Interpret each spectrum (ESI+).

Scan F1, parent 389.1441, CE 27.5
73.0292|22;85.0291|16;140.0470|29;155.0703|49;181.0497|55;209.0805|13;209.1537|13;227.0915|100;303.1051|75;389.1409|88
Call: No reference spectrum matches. No confident formula. Mass differences fit C6H10O5 to 227.0915, C6H12O6 to 209.0805. Small ions: 155.0703 C8H11O3+, 85.0291 C4H5O2+.

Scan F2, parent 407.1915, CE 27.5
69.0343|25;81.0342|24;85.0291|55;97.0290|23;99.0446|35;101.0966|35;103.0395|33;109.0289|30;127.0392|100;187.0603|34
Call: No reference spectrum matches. No confident formula. Small ions: 127.0392 C6H7O3+, 109.0289 C6H5O2+, 103.0395 C4H7O3+, 101.0966 C6H13O+, 99.0446 C5H7O2+, 97.0290 C5H5O2+, 85.0291 C4H5O2+, 81.0342 C5H5O+.

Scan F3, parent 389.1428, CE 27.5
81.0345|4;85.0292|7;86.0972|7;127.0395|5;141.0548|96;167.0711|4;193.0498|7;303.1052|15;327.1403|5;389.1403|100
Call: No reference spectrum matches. No confident formula. Small ions: 141.0548 C7H9O3+, 86.0972 C5H12N+, 85.0292 C4H5O2+.

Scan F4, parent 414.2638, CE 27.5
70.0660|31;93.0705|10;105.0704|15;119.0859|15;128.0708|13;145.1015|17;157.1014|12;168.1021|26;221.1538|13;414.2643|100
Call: Likely formula C25H35NO4 ([M+H]+, ion C25H36NO4+). (p = 0.75).
Annotated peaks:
  414.2643 precursor
  221.1538 C14H21O2+
  168.1021 C9H14NO2+
  157.1014 C12H13+
  145.1015 C11H13+
  128.0708 C6H10NO2+
  119.0859 C9H11+
  105.0704 C8H9+
  93.0705 C7H9+
  70.0660 C4H8N+

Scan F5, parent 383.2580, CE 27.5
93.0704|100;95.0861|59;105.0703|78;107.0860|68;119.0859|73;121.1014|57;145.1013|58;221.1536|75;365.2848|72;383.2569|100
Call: Likely formula C25H34O3 ([M+H]+, ion C25H35O3+). (p = 0.73).
Candidates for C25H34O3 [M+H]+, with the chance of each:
  5,6-epoxy-3-hydroxy-5,6-dihydro-12'-apo-beta-caroten-12'-al, CC(C=O)=CC=CC=C(C)C=CC=C(C)C=CC12OC1(C)CC(O)CC2(C)C 25%
  CC(C=O)=CC=CC=C(C)C=CC=C(C)C=C=C1C(C)(C)CC(O)CC1(C)O 4%
  CC(C=CC=C(C)C=CC1=C(C)C(=O)C(O)CC1(C)C)=CC=CC=C(C)CO (in silico) 3%
  other 68%
Annotated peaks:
  383.2569 precursor
  221.1536 C14H21O2+
  145.1013 C11H13+
  121.1014 C9H13+
  119.0859 C9H11+
  107.0860 C8H11+
  105.0703 C8H9+
  95.0861 C7H11+
  93.0704 C7H9+

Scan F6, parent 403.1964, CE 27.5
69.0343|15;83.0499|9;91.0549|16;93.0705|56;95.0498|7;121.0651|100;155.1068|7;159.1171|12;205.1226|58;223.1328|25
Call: Likely formula C19H30O9 ([M+H]+, ion C19H31O9+). (p = 0.82).
Annotated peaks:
  223.1328 C13H19O3+
  205.1226 C13H17O2+
  159.1171 C12H15+
  155.1068 C9H15O2+
  121.0651 C8H9O+
  95.0498 C6H7O+
  93.0705 C7H9+
  91.0549 C7H7+
  83.0499 C5H7O+
  69.0343 C4H5O+

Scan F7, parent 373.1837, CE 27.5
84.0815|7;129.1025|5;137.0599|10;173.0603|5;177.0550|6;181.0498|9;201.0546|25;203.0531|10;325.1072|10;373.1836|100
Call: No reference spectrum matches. No confident formula. Small ions: 129.1025 C6H13N2O+, 84.0815 C5H10N+.

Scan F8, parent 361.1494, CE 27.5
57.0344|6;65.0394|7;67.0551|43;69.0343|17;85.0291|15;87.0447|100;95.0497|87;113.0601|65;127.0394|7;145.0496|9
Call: Likely formula C16H24O9 ([M+H]+, ion C16H25O9+). (p = 0.72).
Annotated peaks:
  145.0496 C6H9O4+
  127.0394 C6H7O3+
  113.0601 C6H9O2+
  95.0497 C6H7O+
  87.0447 C4H7O2+
  85.0291 C4H5O2+
  69.0343 C4H5O+
  67.0551 C5H7+
  65.0394 C5H5+
  57.0344 C3H5O+

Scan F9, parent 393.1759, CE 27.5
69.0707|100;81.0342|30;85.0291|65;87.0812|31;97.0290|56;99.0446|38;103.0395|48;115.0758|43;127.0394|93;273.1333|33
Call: Likely formula C17H28O10 ([M+H]+, ion C17H29O10+). (p = 0.83).
Annotated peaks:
  273.1333 C13H21O6+
  127.0394 C6H7O3+
  115.0758 C6H11O2+
  103.0395 C4H7O3+
  99.0446 C5H7O2+
  97.0290 C5H5O2+
  87.0812 C5H11O+
  85.0291 C4H5O2+
  81.0342 C5H5O+
  69.0707 C5H9+

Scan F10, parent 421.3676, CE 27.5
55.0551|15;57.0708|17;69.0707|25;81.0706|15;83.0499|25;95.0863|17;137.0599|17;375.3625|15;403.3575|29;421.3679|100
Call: Likely formula C27H48O3 ([M+H]+, ion C27H49O3+). (p = 0.71).
Annotated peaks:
  421.3679 precursor
  403.3575 C27H47O2+ (loss of H2O)
  375.3625 C26H47O+ (loss of CH2O2)
  137.0599 C8H9O2+
  95.0863 C7H11+
  83.0499 C5H7O+
  81.0706 C6H9+
  69.0707 C5H9+
  57.0708 C4H9+
  55.0551 C4H7+

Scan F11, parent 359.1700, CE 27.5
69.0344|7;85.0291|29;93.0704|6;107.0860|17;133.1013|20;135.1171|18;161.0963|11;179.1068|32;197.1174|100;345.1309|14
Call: [M+H]+ of C17H26O8; a weak lead is CC1(C)CC(OC2OC(CO)C(O)C(O)C2O)CC2(C)OC(=O)C=C12 or something close to it. Likely class: Organooxygen compounds. (p = 0.60).
Candidates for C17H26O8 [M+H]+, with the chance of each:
  CC1(C)CC(OC2OC(CO)C(O)C(O)C2O)CC2(C)OC(=O)C=C12 60%
  other 40%
Annotated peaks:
  197.1174 C11H17O3+
  179.1068 C11H15O2+
  161.0963 C11H13O+
  135.1171 C10H15+
  133.1013 C10H13+
  107.0860 C8H11+
  93.0704 C7H9+
  85.0291 C4H5O2+
  69.0344 C4H5O+

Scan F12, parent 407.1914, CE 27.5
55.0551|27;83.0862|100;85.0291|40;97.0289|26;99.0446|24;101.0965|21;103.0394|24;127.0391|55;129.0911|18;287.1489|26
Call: Likely formula C18H30O10 ([M+H]+, ion C18H31O10+). (p = 0.82).
Annotated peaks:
  287.1489 C14H23O6+
  129.0911 C7H13O2+
  127.0391 C6H7O3+
  103.0394 C4H7O3+
  101.0965 C6H13O+
  99.0446 C5H7O2+
  97.0289 C5H5O2+
  85.0291 C4H5O2+
  83.0862 C6H11+
  55.0551 C4H7+

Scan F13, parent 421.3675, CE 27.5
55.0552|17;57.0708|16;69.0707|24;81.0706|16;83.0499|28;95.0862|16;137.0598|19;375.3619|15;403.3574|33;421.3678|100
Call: Likely formula C27H48O3 ([M+H]+, ion C27H49O3+). (p = 0.71).
Annotated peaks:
  421.3678 precursor
  403.3574 C27H47O2+ (loss of H2O)
  137.0598 C8H9O2+
  95.0862 C7H11+
  83.0499 C5H7O+
  81.0706 C6H9+
  69.0707 C5H9+
  57.0708 C4H9+
  55.0552 C4H7+

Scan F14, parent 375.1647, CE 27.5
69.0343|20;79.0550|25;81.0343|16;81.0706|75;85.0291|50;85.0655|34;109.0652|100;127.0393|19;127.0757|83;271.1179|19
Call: Ion formula probably C17H27O9+. (p = 0.81).
Annotated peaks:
  271.1179 C13H19O6+
  127.0757 C7H11O2+
  127.0393 C6H7O3+
  109.0652 C7H9O+
  85.0655 C5H9O+
  85.0291 C4H5O2+
  81.0706 C6H9+
  81.0343 C5H5O+
  79.0550 C6H7+
  69.0343 C4H5O+

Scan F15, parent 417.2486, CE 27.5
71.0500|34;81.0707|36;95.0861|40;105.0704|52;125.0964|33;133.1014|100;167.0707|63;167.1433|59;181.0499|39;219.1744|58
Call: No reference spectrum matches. No confident formula. Small ions: 167.1433 C11H19O+, 133.1014 C10H13+, 125.0964 C8H13O+, 105.0704 C8H9+, 95.0861 C7H11+.

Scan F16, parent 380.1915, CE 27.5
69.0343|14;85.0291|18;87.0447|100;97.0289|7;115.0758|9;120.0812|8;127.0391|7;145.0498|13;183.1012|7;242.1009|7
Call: Likely formula C16H26O9 ([M+NH4]+, ion C16H30NO9+). (p = 0.84).
Annotated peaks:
  183.1012 C10H15O3+
  145.0498 C6H9O4+
  127.0391 C6H7O3+
  115.0758 C6H11O2+
  97.0289 C5H5O2+
  87.0447 C4H7O2+
  85.0291 C4H5O2+
  69.0343 C4H5O+

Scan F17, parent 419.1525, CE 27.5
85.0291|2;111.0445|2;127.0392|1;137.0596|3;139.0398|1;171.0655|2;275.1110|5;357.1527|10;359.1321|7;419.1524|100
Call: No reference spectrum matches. No confident formula. Mass differences fit C2H4O2 to 359.1321. Small ions: 139.0398 C7H7O3+, 127.0392 C6H7O3+, 111.0445 C6H7O2+, 85.0291 C4H5O2+.

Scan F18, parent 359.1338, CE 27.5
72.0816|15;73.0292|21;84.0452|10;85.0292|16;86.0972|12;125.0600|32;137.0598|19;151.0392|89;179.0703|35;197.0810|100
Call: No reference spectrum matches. No confident formula. Mass differences fit C6H10O5 to 197.0810, C6H12O6 to 179.0703. Small ions: 125.0600 C7H9O2+, 86.0972 C5H12N+, 84.0452 C4H6NO+.

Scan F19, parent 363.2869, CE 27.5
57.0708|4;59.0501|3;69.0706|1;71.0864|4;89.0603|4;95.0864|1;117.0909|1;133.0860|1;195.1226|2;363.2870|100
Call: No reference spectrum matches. No confident formula. Small ions: 133.0860 C6H13O3+, 117.0909 C6H13O2+, 89.0603 C4H9O2+, 69.0706 C5H9+.

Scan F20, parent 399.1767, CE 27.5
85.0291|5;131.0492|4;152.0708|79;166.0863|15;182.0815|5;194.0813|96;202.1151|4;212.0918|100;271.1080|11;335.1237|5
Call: Likely formula C18H26N2O8 ([M+H]+, ion C18H27N2O8+). (p = 0.73).
Annotated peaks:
  335.1237 C16H19N2O6+ (loss of C2H8O2)
  271.1080 C15H15N2O3+
  212.0918 C10H14NO4+
  194.0813 C10H12NO3+
  182.0815 C9H12NO3+
  166.0863 C9H12NO2+
  152.0708 C8H10NO2+
  131.0492 C9H7O+
  85.0291 C4H5O2+

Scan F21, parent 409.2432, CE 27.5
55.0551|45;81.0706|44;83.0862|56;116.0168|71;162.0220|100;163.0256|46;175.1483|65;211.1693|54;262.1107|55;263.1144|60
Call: Likely formula C19H36O9 ([M+H]+, ion C19H37O9+).

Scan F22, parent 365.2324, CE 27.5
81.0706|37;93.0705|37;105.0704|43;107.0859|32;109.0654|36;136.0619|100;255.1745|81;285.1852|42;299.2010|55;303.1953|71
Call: Likely formula C21H32O5 ([M+H]+, ion C21H33O5+). (p = 0.78).
Candidates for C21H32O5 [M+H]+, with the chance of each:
  Tetrahydrocortisone, CC12CCC(O)CC1CCC1C2C(=O)CC2(C)C1CCC2(O)C(=O)CO 12%
  3a,11b,21-Trihydroxy-20-oxo-5b-pregnan-18-al, CC12CCC(O)CC1CCC1C2C(O)CC2(C=O)C(C(=O)CO)CCC12 6%
  other 82%
Annotated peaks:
  303.1953 C19H27O3+ (loss of C2H6O2)
  299.2010 C20H27O2+ (loss of CH6O3)
  285.1852 C19H25O2+ (loss of C2H8O3)
  255.1745 C18H23O+
  109.0654 C7H9O+
  107.0859 C8H11+
  105.0704 C8H9+
  93.0705 C7H9+
  81.0706 C6H9+

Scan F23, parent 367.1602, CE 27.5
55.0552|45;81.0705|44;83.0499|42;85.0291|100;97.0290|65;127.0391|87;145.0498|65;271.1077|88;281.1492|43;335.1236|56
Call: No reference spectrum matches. No confident formula. Small ions: 145.0498 C6H9O4+, 127.0391 C6H7O3+, 97.0290 C5H5O2+, 85.0291 C4H5O2+, 83.0499 C5H7O+, 81.0705 C6H9+.

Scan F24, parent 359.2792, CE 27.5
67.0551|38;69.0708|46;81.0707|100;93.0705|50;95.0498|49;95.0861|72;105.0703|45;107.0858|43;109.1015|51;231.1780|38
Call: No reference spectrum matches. No confident formula. Small ions: 109.1015 C8H13+, 107.0858 C8H11+, 105.0703 C8H9+, 95.0861 C7H11+, 95.0498 C6H7O+, 93.0705 C7H9+.

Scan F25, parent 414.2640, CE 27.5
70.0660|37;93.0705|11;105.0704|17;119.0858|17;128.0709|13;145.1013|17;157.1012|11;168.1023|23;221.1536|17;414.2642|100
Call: Likely formula C25H35NO4 ([M+H]+, ion C25H36NO4+). (p = 0.75).
Annotated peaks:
  414.2642 precursor
  221.1536 C14H21O2+
  168.1023 C9H14NO2+
  157.1012 C12H13+
  145.1013 C11H13+
  128.0709 C6H10NO2+
  119.0858 C9H11+
  105.0704 C8H9+
  93.0705 C7H9+
  70.0660 C4H8N+

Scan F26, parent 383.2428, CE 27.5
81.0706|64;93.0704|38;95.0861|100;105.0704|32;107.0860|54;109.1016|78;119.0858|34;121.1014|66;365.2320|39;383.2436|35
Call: Ion formula probably C21H35O6+. This spectrum alone may not be enough to confirm it. (p = 0.55).
Annotated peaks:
  383.2436 precursor
  121.1014 C9H13+
  119.0858 C9H11+
  109.1016 C8H13+
  107.0860 C8H11+
  105.0704 C8H9+
  95.0861 C7H11+
  93.0704 C7H9+
  81.0706 C6H9+

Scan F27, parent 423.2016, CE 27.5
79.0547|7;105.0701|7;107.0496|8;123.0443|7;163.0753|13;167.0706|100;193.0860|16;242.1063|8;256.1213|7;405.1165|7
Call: Likely formula C22H30O8 ([M+H]+, ion C22H31O8+). (p = 0.87).
Candidates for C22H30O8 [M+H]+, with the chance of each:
  5,5'-Dimethoxysecoisolariciresinol, COc1cc(CC(CO)C(CO)Cc2cc(OC)c(O)c(OC)c2)cc(OC)c1O 44%
  other 56%
Annotated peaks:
  193.0860 C11H13O3+
  167.0706 C9H11O3+
  163.0753 C10H11O2+
  123.0443 C7H7O2+
  107.0496 C7H7O+
  105.0701 C8H9+
  79.0547 C6H7+

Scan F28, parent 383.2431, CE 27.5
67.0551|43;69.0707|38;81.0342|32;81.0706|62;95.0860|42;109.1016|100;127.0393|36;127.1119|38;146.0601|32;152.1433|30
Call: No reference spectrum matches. No confident formula. Small ions: 152.1433 C10H18N+, 127.1119 C8H15O+, 127.0393 C6H7O3+, 109.1016 C8H13+, 95.0860 C7H11+, 81.0706 C6H9+, 81.0342 C5H5O+.

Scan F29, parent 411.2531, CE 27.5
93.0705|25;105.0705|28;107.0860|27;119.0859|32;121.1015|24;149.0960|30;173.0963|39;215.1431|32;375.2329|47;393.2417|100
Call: Ion formula C26H35O4+; adduct and structure open. (p = 0.99).
Annotated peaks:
  375.2329 C26H31O2+ (loss of 2 H2O)
  215.1431 C15H19O+
  173.0963 C12H13O+
  149.0960 C10H13O+
  121.1015 C9H13+
  119.0859 C9H11+
  107.0860 C8H11+
  105.0705 C8H9+
  93.0705 C7H9+

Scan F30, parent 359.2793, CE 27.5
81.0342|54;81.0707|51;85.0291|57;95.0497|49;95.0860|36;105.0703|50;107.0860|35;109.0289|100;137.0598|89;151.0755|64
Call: Ion formula probably C20H39O5+. (p = 0.60).
Annotated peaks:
  151.0755 C9H11O2+
  137.0598 C8H9O2+
  109.0289 C6H5O2+
  107.0860 C8H11+
  105.0703 C8H9+
  95.0860 C7H11+
  95.0497 C6H7O+
  85.0291 C4H5O2+
  81.0707 C6H9+
  81.0342 C5H5O+

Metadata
Study organism: Melia azedarach
Instrument: Q Exactive
Data set: Reference metabolome of Melia azedarach, several tissues, redundant spectra removed
